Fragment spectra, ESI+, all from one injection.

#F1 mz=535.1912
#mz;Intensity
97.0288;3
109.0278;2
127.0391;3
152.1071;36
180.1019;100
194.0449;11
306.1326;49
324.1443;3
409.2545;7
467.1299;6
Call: By mass alone: 152.1071 C9H14NO+. Tentative formulas, best first: C25H31N2O11+ 0.20. Observed at 3.8 min.

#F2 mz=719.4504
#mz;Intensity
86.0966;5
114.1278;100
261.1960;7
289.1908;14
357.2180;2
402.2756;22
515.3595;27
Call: By mass alone: 114.1278 C7H16N+, 86.0966 C5H12N+. Observed at 3.9 min.

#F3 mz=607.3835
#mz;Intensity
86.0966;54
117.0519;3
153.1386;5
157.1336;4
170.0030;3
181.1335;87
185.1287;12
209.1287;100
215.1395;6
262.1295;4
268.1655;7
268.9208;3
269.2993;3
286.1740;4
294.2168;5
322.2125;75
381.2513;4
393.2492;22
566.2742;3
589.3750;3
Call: Ion formula probably C30H51N6O7+. Observed at 3.9 min.
Peak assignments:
393.2492 C20H33N4O4+
322.2125 C17H28N3O3+
294.2168 C16H28N3O2+
268.1655 C13H22N3O3+
215.1395 C10H19N2O3+
209.1287 C11H17N2O2+
185.1287 C9H17N2O2+
181.1335 C10H17N2O+
157.1336 C8H17N2O+
153.1386 C9H17N2+
86.0966 C5H12N+
Chance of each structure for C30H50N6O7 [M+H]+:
fusahexin, CC(C)CC1NC(=O)C(C)NC(=O)C(CC(C)C)NC(=O)C(CC(C)C)NC(=O)C2CCC3OC(C)C(NC1=O)C(=O)N32, p=0.10
CCC(C)C1NC(=O)C2CC=CN2C(=O)C(C(C)O)NC(=O)C(CC(C)C)NC(=O)C(C)NC(=O)C(CC(C)C)NC1=O (in silico), p=0.07
not listed, p=0.83

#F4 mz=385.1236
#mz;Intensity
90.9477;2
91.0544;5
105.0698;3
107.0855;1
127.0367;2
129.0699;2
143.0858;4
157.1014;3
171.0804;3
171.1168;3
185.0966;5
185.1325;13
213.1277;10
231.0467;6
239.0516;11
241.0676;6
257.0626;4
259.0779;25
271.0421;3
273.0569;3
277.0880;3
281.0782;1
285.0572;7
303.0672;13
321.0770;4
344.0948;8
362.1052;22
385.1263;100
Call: Likely formula C19H22O7 ([M+Na]+, ion C19H22NaO7+). Another ion of the same compound would help confirm this. Observed at 4.0 min.
Peak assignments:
385.1263 precursor
281.0782 C15H14NaO4+
259.0779 C9H16NaO7+
257.0626 C9H14NaO7+
241.0676 C9H14NaO6+
239.0516 C9H12NaO6+
231.0467 C7H12NaO7+
213.1277 C15H17O+
185.1325 C14H17+
185.0966 C13H13O+
171.1168 C13H15+
171.0804 C12H11O+
157.1014 C12H13+
143.0858 C11H11+
129.0699 C10H9+
127.0367 C4H8NaO3+
107.0855 C8H11+
105.0698 C8H9+
91.0544 C7H7+

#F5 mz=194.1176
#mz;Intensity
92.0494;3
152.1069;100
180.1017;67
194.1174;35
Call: [M+H]+ of C11H15NO2; best candidate, uncertain: fusaric acid methyl ester, CCCCc1ccc(C(=O)OC)nc1. Likely class: Pyridines and derivatives. Observed at 4.0 min.
Peak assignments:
194.1174 precursor
180.1017 C10H14NO2+ loss of CH2
152.1069 C9H14NO+ loss of C2H2O
Chance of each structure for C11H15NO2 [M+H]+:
fusaric acid methyl ester, CCCCc1ccc(C(=O)OC)nc1, p=0.55
not listed, p=0.45

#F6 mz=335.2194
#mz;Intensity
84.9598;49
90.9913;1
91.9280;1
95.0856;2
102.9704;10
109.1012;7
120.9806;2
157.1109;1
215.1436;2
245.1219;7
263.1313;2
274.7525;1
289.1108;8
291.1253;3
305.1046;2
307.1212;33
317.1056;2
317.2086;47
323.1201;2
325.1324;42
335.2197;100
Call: Likely formula C18H32O4 ([M+Na]+, ion C18H32NaO4+). Observed at 4.2 min.

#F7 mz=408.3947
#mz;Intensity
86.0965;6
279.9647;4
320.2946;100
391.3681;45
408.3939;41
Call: Likely formula C25H49N3O ([M+H]+, ion C25H50N3O+). Likely class: Carboximidic acids and derivatives. Observed at 4.4 min.
Peak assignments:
408.3939 precursor
391.3681 C25H47N2O+ loss of NH3
320.2946 C21H38NO+ loss of C4H12N2
86.0965 C5H12N+
Chance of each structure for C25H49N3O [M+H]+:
CCCCCC=CCC=CCCCCCCCC(=O)NCCCN(C)CCCN, p=0.28
not listed, p=0.72

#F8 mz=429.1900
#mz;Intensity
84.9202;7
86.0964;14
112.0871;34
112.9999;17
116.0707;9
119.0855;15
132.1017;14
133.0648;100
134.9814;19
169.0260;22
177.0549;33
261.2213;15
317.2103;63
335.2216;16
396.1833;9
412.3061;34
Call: By mass alone: 119.0855 C9H11+, 116.0707 C5H10NO2+, 86.0964 C5H12N+. Observed at 4.5 min.

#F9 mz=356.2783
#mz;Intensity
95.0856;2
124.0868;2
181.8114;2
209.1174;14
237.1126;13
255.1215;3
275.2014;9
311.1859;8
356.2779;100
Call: Ion formula probably C20H38NO4+. A better scan would help confirm this. Observed at 4.5 min.

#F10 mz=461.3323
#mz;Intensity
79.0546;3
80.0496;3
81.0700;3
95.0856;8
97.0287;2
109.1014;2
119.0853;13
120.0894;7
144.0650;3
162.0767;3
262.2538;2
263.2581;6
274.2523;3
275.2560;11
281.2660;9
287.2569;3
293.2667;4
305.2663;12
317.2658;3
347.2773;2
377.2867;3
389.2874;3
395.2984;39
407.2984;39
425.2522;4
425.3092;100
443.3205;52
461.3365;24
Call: Losses from the precursor: H2O to 443.3205. By mass alone: 119.0853 C9H11+, 95.0856 C7H11+. Observed at 4.7 min.

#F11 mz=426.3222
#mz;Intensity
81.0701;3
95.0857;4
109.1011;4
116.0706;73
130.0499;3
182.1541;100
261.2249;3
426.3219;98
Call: Ion formula probably C24H44NO5+. Observed at 4.7 min.
Peak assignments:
426.3219 precursor
182.1541 C11H20NO+
116.0706 C5H10NO2+
95.0857 C7H11+

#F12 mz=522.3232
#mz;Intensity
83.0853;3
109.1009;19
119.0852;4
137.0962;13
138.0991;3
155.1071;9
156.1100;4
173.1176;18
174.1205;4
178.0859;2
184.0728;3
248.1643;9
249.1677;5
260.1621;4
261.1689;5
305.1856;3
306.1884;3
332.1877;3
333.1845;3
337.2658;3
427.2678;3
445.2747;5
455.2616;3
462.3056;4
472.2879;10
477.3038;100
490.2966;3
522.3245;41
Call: Ion formula probably C28H45N2O7+. The selected precursor is its M+1 isotope peak. Observed at 4.8 min.

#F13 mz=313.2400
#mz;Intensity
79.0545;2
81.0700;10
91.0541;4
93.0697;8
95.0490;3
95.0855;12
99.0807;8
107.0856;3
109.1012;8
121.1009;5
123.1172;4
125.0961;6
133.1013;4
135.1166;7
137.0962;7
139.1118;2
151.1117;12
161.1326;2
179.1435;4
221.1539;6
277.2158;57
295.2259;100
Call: By mass alone: 135.1166 C10H15+, 121.1009 C9H13+, 109.1012 C8H13+, 99.0807 C6H11O+, 95.0855 C7H11+, 93.0697 C7H9+, 81.0700 C6H9+. Observed at 4.8 min.

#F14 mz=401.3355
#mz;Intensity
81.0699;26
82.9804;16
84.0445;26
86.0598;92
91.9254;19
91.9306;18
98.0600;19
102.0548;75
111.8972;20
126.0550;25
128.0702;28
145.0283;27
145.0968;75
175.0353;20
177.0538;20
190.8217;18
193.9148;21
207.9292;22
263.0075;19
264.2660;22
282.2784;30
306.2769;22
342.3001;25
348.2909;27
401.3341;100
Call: Ion formula probably C22H45N2O4+. A better scan would help confirm this. Observed at 4.9 min.
Peak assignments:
401.3341 precursor
348.2909 C22H38NO2+ loss of 2 H2O + NH3
342.3001 C20H40NO3+ loss of C2H5NO
282.2784 C18H36NO+
145.0968 C6H13N2O2+
128.0702 C6H10NO2+
126.0550 C6H8NO2+
102.0548 C4H8NO2+
98.0600 C5H8NO+
86.0598 C4H8NO+
84.0445 C4H6NO+
81.0699 C6H9+

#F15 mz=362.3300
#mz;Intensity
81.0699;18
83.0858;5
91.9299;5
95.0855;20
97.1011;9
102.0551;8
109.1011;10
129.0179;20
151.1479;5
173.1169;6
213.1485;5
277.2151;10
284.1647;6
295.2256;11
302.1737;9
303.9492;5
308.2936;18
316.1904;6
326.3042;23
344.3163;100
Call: By mass alone: 109.1011 C8H13+, 102.0551 C4H8NO2+, 97.1011 C7H13+, 95.0855 C7H11+, 83.0858 C6H11+, 81.0699 C6H9+. Observed at 4.9 min.

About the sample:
Sample origin: Zea mays
Mass spectrometer: Q-Exactive
Preparation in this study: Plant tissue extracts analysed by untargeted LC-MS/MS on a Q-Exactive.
Time: time point T3
Material: seed
Treatment: uninoculated control
Study: Corn Time Laps II
Tags: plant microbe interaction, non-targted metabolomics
